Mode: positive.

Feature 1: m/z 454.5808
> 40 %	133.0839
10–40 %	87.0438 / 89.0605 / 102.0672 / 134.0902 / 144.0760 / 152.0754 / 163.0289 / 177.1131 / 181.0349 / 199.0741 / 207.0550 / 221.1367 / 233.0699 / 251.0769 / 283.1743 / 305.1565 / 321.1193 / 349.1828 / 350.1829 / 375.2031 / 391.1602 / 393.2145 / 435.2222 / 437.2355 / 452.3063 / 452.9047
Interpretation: By mass alone: 144.0760 C5H10N3O2+, 87.0438 C4H7O2+. Elutes at 206 s.

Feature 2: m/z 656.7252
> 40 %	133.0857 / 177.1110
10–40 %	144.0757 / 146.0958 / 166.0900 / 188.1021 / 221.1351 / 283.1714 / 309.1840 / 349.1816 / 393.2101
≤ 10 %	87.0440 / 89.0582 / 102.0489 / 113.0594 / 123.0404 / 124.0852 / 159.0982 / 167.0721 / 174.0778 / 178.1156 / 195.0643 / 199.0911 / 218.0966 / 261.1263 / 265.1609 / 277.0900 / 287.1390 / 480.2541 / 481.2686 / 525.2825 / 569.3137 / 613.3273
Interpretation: By mass alone: 146.0958 C10H12N+, 144.0757 C5H10N3O2+, 133.0857 C6H13O3+, 113.0594 C6H9O2+, 87.0440 C4H7O2+. Possible markers: 133.0857 (polyethylene glycol unit). Elutes at 236 s.

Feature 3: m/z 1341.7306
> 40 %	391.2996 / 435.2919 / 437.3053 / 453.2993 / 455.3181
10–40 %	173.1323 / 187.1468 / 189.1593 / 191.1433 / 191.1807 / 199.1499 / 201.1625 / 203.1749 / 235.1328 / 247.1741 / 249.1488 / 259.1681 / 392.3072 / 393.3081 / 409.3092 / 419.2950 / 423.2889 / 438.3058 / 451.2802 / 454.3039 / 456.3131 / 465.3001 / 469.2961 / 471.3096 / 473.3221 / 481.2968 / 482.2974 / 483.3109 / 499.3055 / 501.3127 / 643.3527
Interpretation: Tentatively CC1(C)CCC2(C(=O)OC3OC(CO)C(O)C(O)C3O)CCC3(C)C(=CCC4C5(C)CC(O)C(O)C(C)(C(=O)OC6C(O)CC7(C)C(CCC8(C)C7CC=C7C9C(O)C(C)(C)CCC9(C(=O)OC9OC(CO)C(O)C(O)C9O)CCC78C)C6(CO)C(=O)O)C5CCC43C)C2C1O or a related isomer (C72H110O24, [M+H-H2O]+). (p = 0.50). Elutes at 257 s.
Peaks: 501.3127: C37H41O+; 499.3055: C30H43O6+; 483.3109: C30H43O5+; 482.2974: C37H38+•; 471.3096: C29H43O5+; 469.2961: C29H41O5+; 465.3001: C30H41O4+; 453.2993: C29H41O4+; 437.3053: C29H41O3+; 423.2889: C28H39O3+; 419.2950: C29H39O2+; 409.3092: C28H41O2+; 392.3072: C28H40O+•; 391.2996: C28H39O+; 259.1681: C17H23O2+; 249.1488: C15H21O3+; 235.1328: C14H19O3+; 201.1625: C15H21+; 191.1433: C13H19O+; 187.1468: C14H19+; 173.1323: C13H17+

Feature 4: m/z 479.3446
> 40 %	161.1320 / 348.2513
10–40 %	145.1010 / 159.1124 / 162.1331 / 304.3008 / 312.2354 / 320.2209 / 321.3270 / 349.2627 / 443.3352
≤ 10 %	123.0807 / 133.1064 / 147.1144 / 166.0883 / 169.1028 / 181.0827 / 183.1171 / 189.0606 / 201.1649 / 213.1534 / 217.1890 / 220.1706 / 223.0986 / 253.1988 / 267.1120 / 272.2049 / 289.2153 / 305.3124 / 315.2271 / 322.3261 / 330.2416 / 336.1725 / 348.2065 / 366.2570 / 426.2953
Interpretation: Ion formula probably C25H48N2NaO5+. (p = 0.54). Elutes at 261 s.
Peaks: 348.2513: C19H35NNaO3+; 321.3270: C21H41N2+; 315.2271: C16H31N2O4+; 183.1171: C14H15+; 181.0827: C8H14NaO3+; 161.1320: C12H17+; 159.1124: C7H15N2O2+; 145.1010: C11H13+; 123.0807: C8H11O+

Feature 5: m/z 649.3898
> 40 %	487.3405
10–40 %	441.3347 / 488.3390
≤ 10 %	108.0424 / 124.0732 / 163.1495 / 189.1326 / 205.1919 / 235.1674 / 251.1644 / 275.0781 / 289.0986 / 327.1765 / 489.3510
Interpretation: Ion formula probably C34H58NaO10+. (p = 0.76). Elutes at 269 s.
Peaks: 327.1765: C15H28NaO6+; 251.1644: C15H23O3+; 235.1674: C13H24NaO2+

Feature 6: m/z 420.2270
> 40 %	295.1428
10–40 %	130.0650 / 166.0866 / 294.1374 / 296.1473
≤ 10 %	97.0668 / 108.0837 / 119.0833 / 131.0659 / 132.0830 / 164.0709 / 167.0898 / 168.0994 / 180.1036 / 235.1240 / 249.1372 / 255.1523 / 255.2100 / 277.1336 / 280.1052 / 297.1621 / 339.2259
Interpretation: By mass alone: 166.0866 C9H12NO2+, 130.0650 C9H8N+. Possible markers: 130.0650 (indole methylene). Elutes at 297 s.

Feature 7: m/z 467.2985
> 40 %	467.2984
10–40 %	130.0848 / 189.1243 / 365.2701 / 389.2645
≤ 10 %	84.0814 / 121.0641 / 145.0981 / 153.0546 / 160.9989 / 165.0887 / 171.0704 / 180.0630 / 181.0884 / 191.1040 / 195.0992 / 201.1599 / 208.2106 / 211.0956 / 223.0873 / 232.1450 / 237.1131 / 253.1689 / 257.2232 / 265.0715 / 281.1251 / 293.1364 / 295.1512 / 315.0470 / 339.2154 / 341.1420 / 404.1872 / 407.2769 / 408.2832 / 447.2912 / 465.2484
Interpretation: Losses from the precursor: HF to 447.2912, C2H4O2 to 407.2769. By mass alone: 153.0546 C8H9O3+. Elutes at 325 s.

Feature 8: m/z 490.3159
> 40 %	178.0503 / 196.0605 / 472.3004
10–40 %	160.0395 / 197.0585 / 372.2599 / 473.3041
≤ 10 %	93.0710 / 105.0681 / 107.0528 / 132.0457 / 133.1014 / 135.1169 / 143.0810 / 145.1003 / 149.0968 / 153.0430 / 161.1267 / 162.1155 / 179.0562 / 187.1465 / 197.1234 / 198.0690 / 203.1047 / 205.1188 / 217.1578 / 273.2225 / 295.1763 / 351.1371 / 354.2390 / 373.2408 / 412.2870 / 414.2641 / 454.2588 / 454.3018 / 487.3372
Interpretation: By mass alone: 145.1003 C11H13+, 135.1169 C10H15+, 133.1014 C10H13+. Elutes at 337 s.

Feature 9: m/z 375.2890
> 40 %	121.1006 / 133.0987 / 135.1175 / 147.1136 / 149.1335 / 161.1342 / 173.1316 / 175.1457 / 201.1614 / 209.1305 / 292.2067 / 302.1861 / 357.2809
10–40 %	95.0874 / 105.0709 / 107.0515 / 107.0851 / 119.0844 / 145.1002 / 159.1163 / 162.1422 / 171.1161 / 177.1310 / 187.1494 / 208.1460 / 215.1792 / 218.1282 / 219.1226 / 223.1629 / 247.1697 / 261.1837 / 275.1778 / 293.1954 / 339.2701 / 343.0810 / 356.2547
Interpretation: Ion formula C24H39O3+; adduct and structure open. Some main peaks are unassigned, so the spectrum may be mixed. Elutes at 358 s.

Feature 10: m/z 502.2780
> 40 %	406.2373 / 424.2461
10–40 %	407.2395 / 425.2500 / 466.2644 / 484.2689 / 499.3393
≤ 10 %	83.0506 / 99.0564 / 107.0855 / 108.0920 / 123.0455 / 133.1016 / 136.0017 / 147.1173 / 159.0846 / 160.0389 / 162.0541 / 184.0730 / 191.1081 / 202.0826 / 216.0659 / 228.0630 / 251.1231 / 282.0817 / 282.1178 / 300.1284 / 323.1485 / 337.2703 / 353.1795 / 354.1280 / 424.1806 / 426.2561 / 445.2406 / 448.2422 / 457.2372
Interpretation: Ion formula probably C28H40NO7+. (p = 0.80). Elutes at 400 s.
Peaks: 484.2689: C28H38NO6+ loss of H2O; 424.2461: C26H34NO4+ loss of C2H6O3; 406.2373: C26H32NO3+ loss of C2H8O4; 323.1485: C17H23O6+; 216.0659: C12H10NO3+; 162.0541: C9H8NO2+; 160.0389: C9H6NO2+; 147.1173: C11H15+; 133.1016: C10H13+; 107.0855: C8H11+

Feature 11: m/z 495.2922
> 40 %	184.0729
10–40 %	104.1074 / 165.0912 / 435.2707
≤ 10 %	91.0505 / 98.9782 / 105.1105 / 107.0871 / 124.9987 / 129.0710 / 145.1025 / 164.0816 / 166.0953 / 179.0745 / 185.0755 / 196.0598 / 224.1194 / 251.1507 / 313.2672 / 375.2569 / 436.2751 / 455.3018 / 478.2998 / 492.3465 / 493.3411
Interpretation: Losses from the precursor: C2H4O2 to 435.2707. By mass alone: 165.0912 C10H13O2+, 104.1074 C5H14NO+. Possible markers: 104.1074 (choline). Elutes at 453 s.

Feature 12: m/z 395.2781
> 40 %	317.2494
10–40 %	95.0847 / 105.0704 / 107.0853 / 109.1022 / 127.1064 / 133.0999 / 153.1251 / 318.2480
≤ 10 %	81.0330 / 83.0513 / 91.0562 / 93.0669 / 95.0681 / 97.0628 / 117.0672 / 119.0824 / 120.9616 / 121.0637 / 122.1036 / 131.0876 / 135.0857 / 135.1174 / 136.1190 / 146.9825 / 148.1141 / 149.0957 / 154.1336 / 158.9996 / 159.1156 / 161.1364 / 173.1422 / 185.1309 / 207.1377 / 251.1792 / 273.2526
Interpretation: Ion formula probably C23H39O5+. Elutes at 504 s.

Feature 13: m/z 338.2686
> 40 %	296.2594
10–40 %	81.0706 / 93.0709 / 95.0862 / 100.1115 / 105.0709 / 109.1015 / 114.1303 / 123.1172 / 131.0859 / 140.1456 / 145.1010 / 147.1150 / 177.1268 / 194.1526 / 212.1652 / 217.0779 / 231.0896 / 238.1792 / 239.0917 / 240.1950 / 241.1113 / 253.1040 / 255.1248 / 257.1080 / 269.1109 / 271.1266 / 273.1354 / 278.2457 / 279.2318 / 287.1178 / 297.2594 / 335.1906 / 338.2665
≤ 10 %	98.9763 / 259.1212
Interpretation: Ion formula probably C20H36NO3+. Another ion of the same compound would help confirm this. Elutes at 522 s.

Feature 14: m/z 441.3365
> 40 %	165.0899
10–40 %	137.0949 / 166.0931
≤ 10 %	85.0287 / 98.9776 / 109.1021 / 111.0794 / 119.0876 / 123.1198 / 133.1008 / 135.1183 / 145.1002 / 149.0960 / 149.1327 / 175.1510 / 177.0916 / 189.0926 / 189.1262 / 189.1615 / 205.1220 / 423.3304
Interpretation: Ion formula probably C29H45O3+. A better scan would help confirm this. (p = 0.85). Elutes at 549 s.
Peaks: 165.0899: C10H13O2+; 137.0949: C9H13O+

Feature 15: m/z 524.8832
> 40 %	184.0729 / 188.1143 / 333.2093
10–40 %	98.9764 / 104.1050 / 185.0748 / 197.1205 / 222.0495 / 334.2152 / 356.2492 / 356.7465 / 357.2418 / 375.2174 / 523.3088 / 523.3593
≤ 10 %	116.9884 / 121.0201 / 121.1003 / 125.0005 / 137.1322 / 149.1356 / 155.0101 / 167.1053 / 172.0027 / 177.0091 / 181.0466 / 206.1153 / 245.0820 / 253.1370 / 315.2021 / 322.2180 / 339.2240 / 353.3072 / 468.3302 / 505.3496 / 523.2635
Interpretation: By mass alone: 137.1322 C10H17+, 121.1003 C9H13+. Elutes at 553 s.

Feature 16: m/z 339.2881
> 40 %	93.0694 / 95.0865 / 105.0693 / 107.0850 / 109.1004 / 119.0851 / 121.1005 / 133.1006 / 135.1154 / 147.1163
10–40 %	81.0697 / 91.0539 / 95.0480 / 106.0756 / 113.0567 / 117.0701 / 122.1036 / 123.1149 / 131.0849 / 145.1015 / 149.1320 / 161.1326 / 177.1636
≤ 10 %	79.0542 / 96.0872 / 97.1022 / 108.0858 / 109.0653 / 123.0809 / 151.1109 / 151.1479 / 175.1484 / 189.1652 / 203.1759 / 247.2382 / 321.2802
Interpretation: Ion formula C21H39O3+; adduct and structure open. (p = 1.00). Elutes at 581 s.
Peaks: 177.1636: C13H21+; 175.1484: C13H19+; 161.1326: C12H17+; 151.1479: C11H19+; 151.1109: C10H15O+; 149.1320: C11H17+; 147.1163: C11H15+; 145.1015: C11H13+; 133.1006: C10H13+; 131.0849: C10H11+; 123.0809: C8H11O+; 121.1005: C9H13+; 119.0851: C9H11+; 117.0701: C9H9+; 109.1004: C8H13+; 109.0653: C7H9O+; 107.0850: C8H11+; 105.0693: C8H9+; 95.0480: C6H7O+; 93.0694: C7H9+; 91.0539: C7H7+; 81.0697: C6H9+; 79.0542: C6H7+

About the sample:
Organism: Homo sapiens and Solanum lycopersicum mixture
Acquired on: maXis
Preparation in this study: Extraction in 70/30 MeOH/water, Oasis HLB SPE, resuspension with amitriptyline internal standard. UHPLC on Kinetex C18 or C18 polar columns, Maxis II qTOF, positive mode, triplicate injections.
Extract: 70/30 methanol/water, SPE Oasis HLB
Material: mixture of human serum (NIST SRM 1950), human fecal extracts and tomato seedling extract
Serum percent: 0
Dataset: Gradient benchmark dataset for ordination methods (q-TOF data only)
Keywords: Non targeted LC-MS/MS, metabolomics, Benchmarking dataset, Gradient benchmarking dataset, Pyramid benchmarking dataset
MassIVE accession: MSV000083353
